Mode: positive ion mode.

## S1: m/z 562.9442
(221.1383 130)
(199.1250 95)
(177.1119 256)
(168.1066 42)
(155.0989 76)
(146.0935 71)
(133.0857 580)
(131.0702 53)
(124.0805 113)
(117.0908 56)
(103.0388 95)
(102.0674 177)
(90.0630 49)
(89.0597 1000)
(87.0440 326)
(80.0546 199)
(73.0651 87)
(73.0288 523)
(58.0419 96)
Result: Fragments with one fitting formula: 131.0702 C6H11O3+, 117.0908 C6H13O2+, 103.0388 C4H7O3+, 89.0597 C4H9O2+, 87.0440 C4H7O2+, 73.0651 C4H9O+, 73.0288 C3H5O2+. Often a marker: 89.0597 (polyethylene glycol unit); isomers are possible. The spectrum may be mixed. Retention 668 s. Energy setting: 30.

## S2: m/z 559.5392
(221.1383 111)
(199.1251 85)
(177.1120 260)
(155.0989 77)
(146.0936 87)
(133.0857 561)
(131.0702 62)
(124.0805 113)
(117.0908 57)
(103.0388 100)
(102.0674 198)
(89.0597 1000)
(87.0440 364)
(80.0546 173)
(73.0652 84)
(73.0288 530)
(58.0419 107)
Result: Fragments with one fitting formula: 131.0702 C6H11O3+, 117.0908 C6H13O2+, 103.0388 C4H7O3+, 89.0597 C4H9O2+, 87.0440 C4H7O2+, 73.0652 C4H9O+, 73.0288 C3H5O2+. Often a marker: 89.0597 (polyethylene glycol unit); isomers are possible. The spectrum may be mixed. Retention 668 s. Energy setting: 30.

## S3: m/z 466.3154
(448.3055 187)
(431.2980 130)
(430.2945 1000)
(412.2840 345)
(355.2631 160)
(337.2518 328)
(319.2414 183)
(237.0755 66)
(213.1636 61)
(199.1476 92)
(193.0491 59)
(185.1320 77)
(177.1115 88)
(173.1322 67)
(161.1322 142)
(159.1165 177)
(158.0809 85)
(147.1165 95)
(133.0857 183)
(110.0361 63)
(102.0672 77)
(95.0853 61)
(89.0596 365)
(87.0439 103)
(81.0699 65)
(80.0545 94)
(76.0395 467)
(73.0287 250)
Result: [M+H]+ of C26H43NO6; best candidate, uncertain: glycohyocholic acid, CC(CCC(=O)NCC(=O)O)C1CCC2C3C(O)C(O)C4CC(O)CCC4(C)C3CCC12C. Likely class: Steroids and steroid derivatives. Confidence 0.66. Retention 667 s. Energy setting: 30.
Candidates for C26H43NO6 [M+H]+, with the chance of each: glycohyocholic acid, CC(CCC(=O)NCC(=O)O)C1CCC2C3C(O)C(O)C4CC(O)CCC4(C)C3CCC12C: 0.66; other: 0.34
Peaks: 448.3055: C26H42NO5+; 430.2945: C26H40NO4+; 412.2840: C26H38NO3+; 355.2631: C24H35O2+; 337.2518: C24H33O+; 319.2414: C24H31+; 237.0755: C12H13O5+; 213.1636: C16H21+; 199.1476: C15H19+; 193.0491: C10H9O4+; 185.1320: C14H17+; 173.1322: C13H17+; 161.1322: C12H17+; 159.1165: C12H15+; 158.0809: C7H12NO3+; 147.1165: C11H15+; 95.0853: C7H11+; 87.0439: C4H7O2+; 81.0699: C6H9+; 76.0395: C2H6NO2+; 73.0287: C3H5O2+

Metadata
Acquired on: Thermo Scientific Q Exactive Plus
